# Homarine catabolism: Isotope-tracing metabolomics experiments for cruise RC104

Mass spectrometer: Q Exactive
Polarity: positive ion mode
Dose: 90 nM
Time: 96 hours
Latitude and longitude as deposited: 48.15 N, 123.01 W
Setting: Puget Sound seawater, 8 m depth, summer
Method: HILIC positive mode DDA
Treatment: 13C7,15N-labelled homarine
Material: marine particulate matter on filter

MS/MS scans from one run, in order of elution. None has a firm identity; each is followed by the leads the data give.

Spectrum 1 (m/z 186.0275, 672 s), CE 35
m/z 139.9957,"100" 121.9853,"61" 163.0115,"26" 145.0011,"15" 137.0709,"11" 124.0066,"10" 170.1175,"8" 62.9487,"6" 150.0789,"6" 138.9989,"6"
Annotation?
No annotation. The spectrum may be mixed.

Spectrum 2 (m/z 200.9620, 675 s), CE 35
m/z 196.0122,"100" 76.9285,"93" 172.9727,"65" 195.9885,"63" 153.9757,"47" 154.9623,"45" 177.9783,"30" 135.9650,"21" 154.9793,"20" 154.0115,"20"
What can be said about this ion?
Likely inorganic or metal-containing ion. The spectrum may be mixed.

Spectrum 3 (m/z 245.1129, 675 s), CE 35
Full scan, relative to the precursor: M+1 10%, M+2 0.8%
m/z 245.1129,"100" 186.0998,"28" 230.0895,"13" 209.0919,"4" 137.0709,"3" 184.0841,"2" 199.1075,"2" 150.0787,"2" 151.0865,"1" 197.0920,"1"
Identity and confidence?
Likely Palythine, COC1=C(NCC(=O)O)CC(O)(CO)CC1=N (C10H16N2O5, [M+H]+). Class: Carboxylic acids and derivatives.
Ranked candidates for C10H16N2O5 [M+H]+: 79% Palythine, COC1=C(NCC(=O)O)CC(O)(CO)CC1=N; 21% not listed
Peak formulas, by exact mass: 245.1129 = C10H17N2O5+ precursor; 230.0895 = C9H14N2O5+•; 209.0919 = C10H13N2O3+; 199.1075 = C9H15N2O3+; 197.0920 = C9H13N2O3+; 151.0865 = C8H11N2O+; 137.0709 = C7H9N2O+

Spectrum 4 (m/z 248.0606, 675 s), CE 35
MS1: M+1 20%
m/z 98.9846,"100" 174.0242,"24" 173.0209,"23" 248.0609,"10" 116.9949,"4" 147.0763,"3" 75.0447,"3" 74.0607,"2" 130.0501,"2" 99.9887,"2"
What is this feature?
[M+H]+ of C6H15O8P; best candidate, uncertain: glycero-3-phospho-(1'-glycerol), O=P(O)(OCC(O)CO)OCC(O)CO. What was isolated is the M+1 isotope of that ion.

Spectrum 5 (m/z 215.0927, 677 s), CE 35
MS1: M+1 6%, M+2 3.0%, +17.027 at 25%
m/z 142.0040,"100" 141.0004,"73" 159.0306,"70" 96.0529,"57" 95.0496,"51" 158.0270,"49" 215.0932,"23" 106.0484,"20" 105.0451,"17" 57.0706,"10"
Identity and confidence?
Neutral losses: C4H8 to 159.0306. Fragments with one fitting formula: 105.0451 C6H5N2+, 95.0496 C6H7O+.

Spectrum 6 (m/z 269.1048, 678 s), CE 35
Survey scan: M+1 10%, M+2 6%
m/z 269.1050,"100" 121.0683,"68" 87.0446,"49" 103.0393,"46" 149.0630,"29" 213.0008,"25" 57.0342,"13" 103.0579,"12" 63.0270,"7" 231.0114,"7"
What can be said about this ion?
Ranked ion formulas (unconfirmed): C10H21O6S+, score 0.84. If right, neutral C10H20O6S, [M+H]+. Under C10H21O6S+: fragments: 149.0630 C6H13O2S+, 121.0683 C5H13OS+, 103.0579 C5H11S+, 103.0393 C4H7O3+, 87.0446 C4H7O2+, 63.0270 C2H7S+, 57.0342 C3H5O+.

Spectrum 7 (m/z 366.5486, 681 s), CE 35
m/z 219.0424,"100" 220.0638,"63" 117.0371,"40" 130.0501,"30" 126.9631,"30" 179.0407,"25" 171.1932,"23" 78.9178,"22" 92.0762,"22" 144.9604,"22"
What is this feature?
Fragments with one fitting formula: 130.0501 C5H8NO3+.

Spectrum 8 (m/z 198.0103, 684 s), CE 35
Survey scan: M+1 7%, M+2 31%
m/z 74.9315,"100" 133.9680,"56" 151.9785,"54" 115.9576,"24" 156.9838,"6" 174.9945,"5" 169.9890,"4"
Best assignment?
Likely inorganic or metal-containing ion.

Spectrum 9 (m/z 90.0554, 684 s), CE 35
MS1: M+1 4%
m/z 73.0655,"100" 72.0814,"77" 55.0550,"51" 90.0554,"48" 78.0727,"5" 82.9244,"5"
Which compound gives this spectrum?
Unassigned.

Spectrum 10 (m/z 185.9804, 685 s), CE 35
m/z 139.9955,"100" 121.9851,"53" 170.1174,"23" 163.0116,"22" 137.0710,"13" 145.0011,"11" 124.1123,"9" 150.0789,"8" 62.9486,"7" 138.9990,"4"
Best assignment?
No confident match or formula. The spectrum may be mixed.

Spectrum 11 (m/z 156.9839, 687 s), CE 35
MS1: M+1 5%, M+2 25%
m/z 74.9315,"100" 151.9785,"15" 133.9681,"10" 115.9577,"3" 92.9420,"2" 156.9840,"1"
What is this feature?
Likely inorganic or metal-containing ion.

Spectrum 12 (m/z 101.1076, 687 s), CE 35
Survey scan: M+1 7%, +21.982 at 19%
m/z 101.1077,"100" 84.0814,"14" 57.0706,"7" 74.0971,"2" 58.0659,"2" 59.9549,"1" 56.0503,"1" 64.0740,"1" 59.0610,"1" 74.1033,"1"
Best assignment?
C5H13N2+; most likely C5H12N2 as [M+H]+. No structure assigned.
Peak formulas, by exact mass: 101.1077 = C5H13N2+ precursor; 84.0814 = C5H10N+; 74.0971 = C4H12N+; 59.0610 = C2H7N2+; 58.0659 = C3H8N+; 57.0706 = C4H9+; 56.0503 = C3H6N+

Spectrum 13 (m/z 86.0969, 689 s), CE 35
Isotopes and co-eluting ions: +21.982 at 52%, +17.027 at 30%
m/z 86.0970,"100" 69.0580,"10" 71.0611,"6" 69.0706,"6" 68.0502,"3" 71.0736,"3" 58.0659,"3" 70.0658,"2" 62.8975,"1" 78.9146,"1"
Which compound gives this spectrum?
C5H12N+; most likely C5H11N as [M+H]+. No structure assigned.

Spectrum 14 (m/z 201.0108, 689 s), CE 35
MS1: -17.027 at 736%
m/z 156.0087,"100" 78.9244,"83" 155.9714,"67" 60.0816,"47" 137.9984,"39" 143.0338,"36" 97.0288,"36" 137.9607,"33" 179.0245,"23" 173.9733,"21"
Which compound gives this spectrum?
Likely inorganic or metal-containing ion. This scan alone may not settle the call.

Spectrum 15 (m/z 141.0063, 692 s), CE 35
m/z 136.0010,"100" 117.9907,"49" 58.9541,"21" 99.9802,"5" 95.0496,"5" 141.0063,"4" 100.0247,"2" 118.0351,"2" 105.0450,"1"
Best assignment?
Reads as magnesium adduct ion (MgC4H6N2Cl+). The spectrum may be mixed.

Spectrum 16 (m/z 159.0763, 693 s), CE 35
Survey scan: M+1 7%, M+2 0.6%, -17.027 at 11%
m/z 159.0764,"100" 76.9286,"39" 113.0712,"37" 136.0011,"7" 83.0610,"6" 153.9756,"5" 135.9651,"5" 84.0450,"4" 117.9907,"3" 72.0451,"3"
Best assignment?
Likely 5-hydroxyectoine, CC1=NC(C(=O)O)C(O)CN1 (C6H10N2O3, [M+H]+).

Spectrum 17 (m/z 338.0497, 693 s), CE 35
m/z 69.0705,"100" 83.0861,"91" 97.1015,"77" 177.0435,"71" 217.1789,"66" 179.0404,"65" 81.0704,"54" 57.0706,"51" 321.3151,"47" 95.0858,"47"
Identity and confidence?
Fragments with one fitting formula: 97.1015 C7H13+, 95.0858 C7H11+, 83.0861 C6H11+, 81.0704 C6H9+, 69.0705 C5H9+.

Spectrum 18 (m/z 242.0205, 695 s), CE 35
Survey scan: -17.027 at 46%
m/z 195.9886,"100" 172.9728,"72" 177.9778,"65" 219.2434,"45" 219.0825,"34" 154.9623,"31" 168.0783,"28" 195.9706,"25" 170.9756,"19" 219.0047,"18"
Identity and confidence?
Likely inorganic or metal-containing ion.

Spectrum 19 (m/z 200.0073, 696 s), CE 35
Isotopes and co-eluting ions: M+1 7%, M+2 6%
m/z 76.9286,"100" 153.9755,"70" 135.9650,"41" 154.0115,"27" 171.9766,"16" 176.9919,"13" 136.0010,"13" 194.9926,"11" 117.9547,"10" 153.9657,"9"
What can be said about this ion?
Likely inorganic or metal-containing ion.

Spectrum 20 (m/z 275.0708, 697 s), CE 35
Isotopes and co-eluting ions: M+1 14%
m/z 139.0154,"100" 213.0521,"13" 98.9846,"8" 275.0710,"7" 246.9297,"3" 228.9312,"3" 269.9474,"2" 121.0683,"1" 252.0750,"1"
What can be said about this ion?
Ranked ion formulas (unconfirmed): C8H20O6PS+, score 0.24; C13H16NaO3S+, score 0.08.

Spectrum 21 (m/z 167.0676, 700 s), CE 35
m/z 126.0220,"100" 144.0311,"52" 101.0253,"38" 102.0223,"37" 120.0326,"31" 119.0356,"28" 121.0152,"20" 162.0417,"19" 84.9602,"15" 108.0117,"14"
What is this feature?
Fragments with one fitting formula: 119.0356 C5H3N4+. The spectrum may be mixed.

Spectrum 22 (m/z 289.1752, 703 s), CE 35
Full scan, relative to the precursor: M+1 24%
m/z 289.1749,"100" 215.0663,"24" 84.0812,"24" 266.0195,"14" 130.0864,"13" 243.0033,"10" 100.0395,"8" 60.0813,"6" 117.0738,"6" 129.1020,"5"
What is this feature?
Fragments with one fitting formula: 130.0864 C6H12NO2+, 129.1020 C6H13N2O+, 100.0395 C4H6NO2+, 84.0812 C5H10N+, 60.0813 C3H10N+.

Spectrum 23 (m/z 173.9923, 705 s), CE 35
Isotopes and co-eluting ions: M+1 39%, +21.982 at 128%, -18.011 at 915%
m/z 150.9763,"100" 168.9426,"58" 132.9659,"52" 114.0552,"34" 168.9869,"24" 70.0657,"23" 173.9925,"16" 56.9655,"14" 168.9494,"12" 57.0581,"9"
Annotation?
Not annotated.

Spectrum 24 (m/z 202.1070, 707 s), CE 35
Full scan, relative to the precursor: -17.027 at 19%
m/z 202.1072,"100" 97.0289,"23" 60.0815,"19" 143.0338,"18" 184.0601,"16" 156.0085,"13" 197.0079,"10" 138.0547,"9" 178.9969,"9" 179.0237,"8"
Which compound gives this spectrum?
Tentative composition C9H16NO4+. The call may need more than this one scan.

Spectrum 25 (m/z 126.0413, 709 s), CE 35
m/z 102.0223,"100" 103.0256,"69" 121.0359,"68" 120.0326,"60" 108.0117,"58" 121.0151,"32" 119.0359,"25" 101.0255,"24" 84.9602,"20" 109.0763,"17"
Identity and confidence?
Not annotated. The spectrum may be mixed.

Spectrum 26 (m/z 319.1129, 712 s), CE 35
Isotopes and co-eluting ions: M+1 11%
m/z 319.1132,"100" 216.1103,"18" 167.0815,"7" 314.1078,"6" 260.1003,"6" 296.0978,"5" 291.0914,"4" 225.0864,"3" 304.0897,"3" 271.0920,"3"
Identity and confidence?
Tentative composition C12H19N2O8+.
Ranked candidates for C12H18N2O8 [M+H]+: 15% COC1=C(NCC(=O)O)C(O)C(O)(CO)CC1=NCC(=O)O (in silico); 4% COC1=C(NC(=O)O)CC(O)(CO)CC1=NC(CO)C(=O)O; 4% COC1=C(NC(O)C(=O)O)CC(O)(CO)CC1=NCC(=O)O; 77% not listed
Peak formulas, by exact mass: 319.1132 = C12H19N2O8+ precursor; 260.1003 = C10H16N2O6+•; 167.0815 = C8H11N2O2+

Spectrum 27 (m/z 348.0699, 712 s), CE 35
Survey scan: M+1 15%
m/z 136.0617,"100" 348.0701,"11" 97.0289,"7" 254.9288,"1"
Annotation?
Likely adenosine 5'-monophosphate, Nc1ncnc2c1ncn2C1OC(COP(=O)(O)O)C(O)C1O (C10H14N5O7P, [M+H]+).
Ranked candidates for C10H14N5O7P [M+H]+: 76% adenosine 5'-monophosphate, Nc1ncnc2c1ncn2C1OC(COP(=O)(O)O)C(O)C1O; 3% 2'-Adenylic acid, Nc1ncnc2c1ncn2C1OC(CO)C(O)C1OP(=O)(O)O; 21% not listed
Peak formulas, by exact mass: 348.0701 = C10H15N5O7P+ precursor; 136.0617 = C5H6N5+ protonated adenine; 97.0289 = C5H5O2+

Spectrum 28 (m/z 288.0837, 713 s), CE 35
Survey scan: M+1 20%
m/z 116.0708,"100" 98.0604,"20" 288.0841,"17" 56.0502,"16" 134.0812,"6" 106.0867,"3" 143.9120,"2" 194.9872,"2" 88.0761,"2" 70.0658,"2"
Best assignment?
Ranked ion formulas (unconfirmed): C8H19NO8P+, score 0.68; C13H15NNaO5+, score 0.10. If right, neutral C8H18NO8P, [M+H]+. Under C8H19NO8P+: fragments: 134.0812 C5H12NO3+, 116.0708 C5H10NO2+, 98.0604 C5H8NO+, 56.0502 C3H6N+.

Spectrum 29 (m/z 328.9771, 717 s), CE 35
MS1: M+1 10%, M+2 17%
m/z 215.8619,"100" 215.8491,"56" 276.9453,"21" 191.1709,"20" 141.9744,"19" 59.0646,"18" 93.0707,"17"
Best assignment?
Likely inorganic or metal-containing ion.

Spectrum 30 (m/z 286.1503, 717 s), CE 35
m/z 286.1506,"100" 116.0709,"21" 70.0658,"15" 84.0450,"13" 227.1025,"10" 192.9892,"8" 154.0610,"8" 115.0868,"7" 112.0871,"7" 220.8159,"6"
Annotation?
Tentative composition C11H20N5O4+. Class: Carboxylic acids and derivatives.
Ranked candidates for C11H19N5O4 [M+H]+: 4% NC(N)=NCCCC(NC(=O)C1CCC(=O)N1)C(=O)O; 4% CC1OC(=O)C(CCCNC(=N)N)NC(=O)CNC1=O (in silico); 3% C=C(NC(C)=O)C(=O)NC(CCCNC(=N)N)C(=O)O (in silico); 89% not listed
Peak formulas, by exact mass: 286.1506 = C11H20N5O4+ precursor; 227.1025 = C10H15N2O4+; 154.0610 = C6H8N3O2+; 116.0709 = C5H10NO2+; 115.0868 = C5H11N2O+; 112.0871 = C5H10N3+; 84.0450 = C4H6NO+; 70.0658 = C4H8N+
